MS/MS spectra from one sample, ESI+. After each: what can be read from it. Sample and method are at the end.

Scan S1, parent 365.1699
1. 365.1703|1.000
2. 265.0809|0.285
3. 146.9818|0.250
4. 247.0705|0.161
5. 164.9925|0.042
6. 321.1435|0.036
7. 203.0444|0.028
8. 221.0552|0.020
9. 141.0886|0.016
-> [M+Na]+ of C14H31O7P, probably bis(2-butoxyethyl) 2-hydroxyethyl phosphate, CCCCOCCOP(=O)(OCCO)OCCOCCCC. Likely class: Organic phosphoric acids and derivatives. Estimated probability 0.74. Retention 4.1 min.
Ranked candidates for C14H31O7P [M+Na]+: bis(2-butoxyethyl) 2-hydroxyethyl phosphate, CCCCOCCOP(=O)(OCCO)OCCOCCCC 0.74; none of these 0.26
Peak assignments: 141.0886 = C6H14NaO2+; 146.9818 = C2H5NaO4P+; 164.9925 = C2H7NaO5P+; 203.0444 = C6H13NaO4P+ loss of C8H18O3; 221.0552 = C6H15NaO5P+ loss of C8H16O2; 247.0705 = C8H17NaO5P+ loss of C6H14O2; 265.0809 = C8H19NaO6P+ loss of C6H12O; 321.1435 = C12H27NaO6P+ loss of C2H4O; 365.1703 = precursor

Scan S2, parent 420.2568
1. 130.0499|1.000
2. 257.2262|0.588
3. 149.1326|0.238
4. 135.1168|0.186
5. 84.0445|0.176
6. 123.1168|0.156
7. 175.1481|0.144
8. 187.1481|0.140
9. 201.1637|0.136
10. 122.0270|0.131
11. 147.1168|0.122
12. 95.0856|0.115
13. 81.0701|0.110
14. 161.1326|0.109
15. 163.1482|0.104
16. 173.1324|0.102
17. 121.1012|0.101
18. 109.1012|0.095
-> C24H38NO3S+; most likely C24H37NO3S as [M+H]+. No structure assigned. Likely class: Prenol lipids. Estimated probability 0.75. Retention 4.1 min.
Ranked candidates for C24H37NO3S [M+H]+: CC(=O)NC(CSCC#CCCC=C(C)CCC=C(C)CCC=C(C)C)C(=O)O 0.48; none of these 0.52
Peak assignments: 81.0701 = C6H9+; 84.0445 = C4H6NO+; 95.0856 = C7H11+; 109.1012 = C8H13+; 121.1012 = C9H13+; 122.0270 = C3H8NO2S+; 123.1168 = C9H15+; 130.0499 = C5H8NO3+; 135.1168 = C10H15+; 147.1168 = C11H15+; 149.1326 = C11H17+; 161.1326 = C12H17+; 163.1482 = C12H19+; 173.1324 = C13H17+; 175.1481 = C13H19+; 187.1481 = C14H19+; 201.1637 = C15H21+; 257.2262 = C19H29+ loss of C5H9NO3S

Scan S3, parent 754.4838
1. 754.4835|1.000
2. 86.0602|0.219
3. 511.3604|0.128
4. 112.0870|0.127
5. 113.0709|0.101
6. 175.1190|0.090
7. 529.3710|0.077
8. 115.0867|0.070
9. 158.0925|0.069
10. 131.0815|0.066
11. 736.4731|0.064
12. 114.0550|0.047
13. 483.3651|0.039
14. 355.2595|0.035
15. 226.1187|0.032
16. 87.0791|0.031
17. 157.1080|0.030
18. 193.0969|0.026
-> Neutral losses: H2O to 736.4731. By mass alone: 157.1080 C6H13N4O+, 131.0815 C5H11N2O2+, 115.0867 C5H11N2O+, 114.0550 C5H8NO2+, 113.0709 C5H9N2O+, 86.0602 C4H8NO+. No confident formula. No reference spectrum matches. Retention 4.2 min.

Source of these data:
Species: Amycolatopsis
Instrument: Q-Exactive
Study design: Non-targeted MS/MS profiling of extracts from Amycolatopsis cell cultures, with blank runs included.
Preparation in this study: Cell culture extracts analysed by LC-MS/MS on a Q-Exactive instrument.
Method: Q-Exactive LC-MS/MS
Material: cell culture extract
Study: Amycolatopsis Extracts
Tags: Amycolatopsis, LC-MS/MS, extracts
MassIVE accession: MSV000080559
